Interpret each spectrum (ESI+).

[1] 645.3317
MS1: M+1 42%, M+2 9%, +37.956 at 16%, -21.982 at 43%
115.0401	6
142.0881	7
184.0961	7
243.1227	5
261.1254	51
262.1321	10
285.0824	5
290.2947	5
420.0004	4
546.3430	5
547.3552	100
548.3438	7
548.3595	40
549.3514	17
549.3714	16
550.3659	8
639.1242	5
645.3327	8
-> Losses from the precursor: H3PO4 to 547.3552. Tentatively CCCCCC=CCC=CCC=CCC=CCCCC(=O)SCCNC(=O)CCNC(=O)C(O)C(C)(C)COP(=O)(O)O or a related isomer (C31H53N2O8PS, [M+H]+). This scan alone may not settle the call. It comes off at 6.7 min. Energy setting: 15.
Ranked candidates for C31H53N2O8PS [M+H]+: 0.66 CCCCCC=CCC=CCC=CCC=CCCCC(=O)SCCNC(=O)CCNC(=O)C(O)C(C)(C)COP(=O)(O)O; 0.34 none of these

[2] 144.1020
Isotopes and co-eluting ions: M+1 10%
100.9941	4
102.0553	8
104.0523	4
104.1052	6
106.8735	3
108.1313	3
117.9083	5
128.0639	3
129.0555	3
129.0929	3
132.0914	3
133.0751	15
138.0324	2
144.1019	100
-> Losses from the precursor: C3H6 to 102.0553. Tentative composition C7H14NO2+. This scan alone may not settle the call. It comes off at 7.0 min. Energy setting: 15.

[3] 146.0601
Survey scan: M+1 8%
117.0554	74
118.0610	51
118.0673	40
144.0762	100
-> Ion formula C9H8NO+; adduct and structure open. This scan alone may not settle the call. Much of the strong signal is not assigned to this ion. It comes off at 6.7 min. Energy setting: 15.

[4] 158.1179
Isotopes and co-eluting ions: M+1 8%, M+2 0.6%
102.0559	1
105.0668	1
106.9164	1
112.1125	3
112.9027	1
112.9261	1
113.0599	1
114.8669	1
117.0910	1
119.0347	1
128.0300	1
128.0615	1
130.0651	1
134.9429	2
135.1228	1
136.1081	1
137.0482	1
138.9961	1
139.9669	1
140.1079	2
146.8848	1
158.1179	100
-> Losses from the precursor: H2O to 140.1079, C2H7N to 113.0599, CH2O2 to 112.1125, C4H8 to 102.0559. Peaks explained: 140.1079 C8H14NO+, 117.0910 C6H13O2+, 113.0599 C6H9O2+, 112.1125 C7H14N+, 102.0559 C4H8NO2+. Tentative composition C8H16NO2+. It comes off at 6.6 min. Energy setting: 15.

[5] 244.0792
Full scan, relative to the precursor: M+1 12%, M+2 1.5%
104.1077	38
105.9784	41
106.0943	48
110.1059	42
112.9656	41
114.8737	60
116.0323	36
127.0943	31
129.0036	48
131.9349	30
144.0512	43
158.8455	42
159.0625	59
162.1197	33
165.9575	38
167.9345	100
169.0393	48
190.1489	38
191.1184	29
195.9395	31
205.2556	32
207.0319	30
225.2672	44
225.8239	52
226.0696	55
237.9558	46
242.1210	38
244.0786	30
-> Losses from the precursor: H2O to 226.0696. Small ions: 104.1077 C5H14NO+. Often a marker: 104.1077 (choline); isomers are possible. It comes off at 6.9 min. Energy setting: 15.

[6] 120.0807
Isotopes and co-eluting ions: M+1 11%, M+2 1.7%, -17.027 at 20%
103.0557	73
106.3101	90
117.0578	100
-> Losses from the precursor: NH3 to 103.0557. Ion formula C8H10N+; adduct and structure open. This scan alone may not settle the call. It comes off at 6.8 min. Energy setting: 15.

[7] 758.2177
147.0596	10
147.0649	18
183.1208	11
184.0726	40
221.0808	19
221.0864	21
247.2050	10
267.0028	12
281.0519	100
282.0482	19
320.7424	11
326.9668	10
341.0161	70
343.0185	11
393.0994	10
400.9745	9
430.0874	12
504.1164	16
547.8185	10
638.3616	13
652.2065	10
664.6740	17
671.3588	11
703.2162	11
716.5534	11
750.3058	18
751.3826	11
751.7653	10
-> Likely siloxane background ion. This scan alone may not settle the call. The spectrum may be mixed. It comes off at 7.1 min. Energy setting: 15.

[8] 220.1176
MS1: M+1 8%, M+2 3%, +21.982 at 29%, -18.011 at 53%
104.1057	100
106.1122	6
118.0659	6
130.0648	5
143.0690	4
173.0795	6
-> Ion formula C9H18NO5+; adduct and structure open. This scan alone may not settle the call. It comes off at 7.3 min. Energy setting: 15.

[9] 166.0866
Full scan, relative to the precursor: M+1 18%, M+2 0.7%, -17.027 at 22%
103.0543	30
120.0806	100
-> Likely formula C9H11NO2 ([M+H]+, ion C9H12NO2+). This scan alone may not settle the call. It comes off at 6.6 min. Energy setting: 15.
Ranked candidates for C9H11NO2 [M+H]+: 0.27 Phenylalanine, NC(Cc1ccccc1)C(=O)O; 0.73 none of these

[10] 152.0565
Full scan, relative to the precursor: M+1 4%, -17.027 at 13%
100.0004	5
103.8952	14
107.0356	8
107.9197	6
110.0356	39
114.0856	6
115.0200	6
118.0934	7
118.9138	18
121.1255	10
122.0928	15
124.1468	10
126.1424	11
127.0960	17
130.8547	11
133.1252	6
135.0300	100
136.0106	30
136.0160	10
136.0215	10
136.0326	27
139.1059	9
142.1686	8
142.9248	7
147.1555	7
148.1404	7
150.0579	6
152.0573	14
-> Losses from the precursor: NH3 to 135.0300. Fragment formulas: 135.0300 C5H3N4O+, 110.0356 C4H4N3O+, 107.0356 C4H3N4+. Ion formula C5H6N5O+; adduct and structure open. Much of the strong signal is not assigned to this ion. It comes off at 7.3 min. Energy setting: 15.

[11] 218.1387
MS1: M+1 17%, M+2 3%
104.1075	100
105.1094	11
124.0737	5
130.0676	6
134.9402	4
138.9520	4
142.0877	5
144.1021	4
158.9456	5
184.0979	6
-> Ion formula C10H20NO4+; adduct and structure open. This scan alone may not settle the call. It comes off at 7.2 min. Energy setting: 15.

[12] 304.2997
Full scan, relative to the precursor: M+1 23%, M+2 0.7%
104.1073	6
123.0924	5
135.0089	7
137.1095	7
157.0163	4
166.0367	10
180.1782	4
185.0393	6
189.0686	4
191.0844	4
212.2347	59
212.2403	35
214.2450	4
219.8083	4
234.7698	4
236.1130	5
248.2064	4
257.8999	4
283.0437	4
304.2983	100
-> Tentative composition C21H38N+. It comes off at 7.0 min. Energy setting: 15.

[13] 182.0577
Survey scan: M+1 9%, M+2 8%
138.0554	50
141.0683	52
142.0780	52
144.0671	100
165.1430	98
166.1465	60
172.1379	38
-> Tentative composition C7H13KNO2+. Another ion of the same compound would help confirm this. Much of the strong signal is not assigned to this ion. It comes off at 7.1 min. Energy setting: 15.

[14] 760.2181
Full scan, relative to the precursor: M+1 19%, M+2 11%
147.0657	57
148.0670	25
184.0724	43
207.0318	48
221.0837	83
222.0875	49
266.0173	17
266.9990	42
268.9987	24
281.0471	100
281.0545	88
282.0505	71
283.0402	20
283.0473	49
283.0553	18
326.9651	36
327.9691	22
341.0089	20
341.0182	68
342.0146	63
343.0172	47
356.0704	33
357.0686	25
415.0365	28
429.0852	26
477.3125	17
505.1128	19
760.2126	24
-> Likely siloxane background ion. It comes off at 6.6 min. Energy setting: 15.

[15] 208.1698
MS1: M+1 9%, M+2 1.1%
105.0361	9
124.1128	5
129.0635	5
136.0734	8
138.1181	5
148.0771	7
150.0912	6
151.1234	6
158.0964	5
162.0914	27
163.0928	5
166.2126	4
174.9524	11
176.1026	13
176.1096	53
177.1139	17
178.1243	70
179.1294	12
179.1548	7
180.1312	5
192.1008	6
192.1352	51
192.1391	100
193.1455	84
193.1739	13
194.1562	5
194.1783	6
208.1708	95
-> Tentative composition C13H22NO+. This scan alone may not settle the call. It comes off at 6.7 min. Energy setting: 15.

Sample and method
Mass spectrometer: Waters SYNAPT G2-S
